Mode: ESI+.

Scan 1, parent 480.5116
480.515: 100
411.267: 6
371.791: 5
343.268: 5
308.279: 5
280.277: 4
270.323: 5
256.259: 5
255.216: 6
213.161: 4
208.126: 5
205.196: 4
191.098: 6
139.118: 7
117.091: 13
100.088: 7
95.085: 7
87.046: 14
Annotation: Best ion formula, uncertain: C32H66NO+. This scan alone may not settle the call. Elutes at 9.4 min.

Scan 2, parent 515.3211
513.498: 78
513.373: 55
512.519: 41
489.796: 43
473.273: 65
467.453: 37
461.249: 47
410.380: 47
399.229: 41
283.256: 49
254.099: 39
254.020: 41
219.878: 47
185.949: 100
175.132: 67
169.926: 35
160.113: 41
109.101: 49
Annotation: Best ion formula, uncertain: C27H47O9+. This scan alone may not settle the call. Elutes at 9.4 min.

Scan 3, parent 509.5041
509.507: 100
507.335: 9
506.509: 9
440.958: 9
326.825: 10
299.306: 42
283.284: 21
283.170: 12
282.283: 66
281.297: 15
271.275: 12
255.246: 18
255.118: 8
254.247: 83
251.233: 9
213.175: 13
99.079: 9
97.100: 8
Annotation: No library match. No confident formula. Low-mass fragments fit 97.100 C7H13+. Elutes at 9.7 min.

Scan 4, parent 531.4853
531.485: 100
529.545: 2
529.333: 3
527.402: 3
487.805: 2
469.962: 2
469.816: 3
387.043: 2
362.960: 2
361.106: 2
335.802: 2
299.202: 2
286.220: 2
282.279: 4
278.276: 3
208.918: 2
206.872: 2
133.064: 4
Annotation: Best ion formula, uncertain: C32H64N2NaO2+. Another ion of the same compound would help confirm this. Elutes at 9.7 min.

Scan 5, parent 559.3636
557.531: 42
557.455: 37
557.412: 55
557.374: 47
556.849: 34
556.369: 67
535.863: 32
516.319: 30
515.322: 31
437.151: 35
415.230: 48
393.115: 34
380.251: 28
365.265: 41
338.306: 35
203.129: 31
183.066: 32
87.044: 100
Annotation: Best ion formula, uncertain: C33H51O7+. Elutes at 9.9 min.

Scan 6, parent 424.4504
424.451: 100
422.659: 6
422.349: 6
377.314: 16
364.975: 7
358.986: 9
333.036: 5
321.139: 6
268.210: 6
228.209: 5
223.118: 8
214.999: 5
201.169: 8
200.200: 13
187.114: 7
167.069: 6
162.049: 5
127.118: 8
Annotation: Best ion formula, uncertain: C28H58NO+. This scan alone may not settle the call. Elutes at 10.0 min.

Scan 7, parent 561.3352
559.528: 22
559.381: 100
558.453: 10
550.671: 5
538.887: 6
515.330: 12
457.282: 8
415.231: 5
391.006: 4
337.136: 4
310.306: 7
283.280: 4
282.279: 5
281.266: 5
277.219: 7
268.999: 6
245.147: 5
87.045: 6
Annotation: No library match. No confident formula. Neutral losses: CH2O2 to 515.330. Low-mass fragments fit 87.045 C4H7O2+. Elutes at 10.0 min.

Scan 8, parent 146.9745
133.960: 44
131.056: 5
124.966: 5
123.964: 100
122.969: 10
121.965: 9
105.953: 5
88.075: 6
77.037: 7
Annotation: Reads as inorganic or metal-containing ion. (p = 0.80). Elutes at 10.1 min.

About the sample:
MS platform: maXis
Study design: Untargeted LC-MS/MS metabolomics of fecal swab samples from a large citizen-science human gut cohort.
Run type: blank
Study: AmericanGut3K dataset
MassIVE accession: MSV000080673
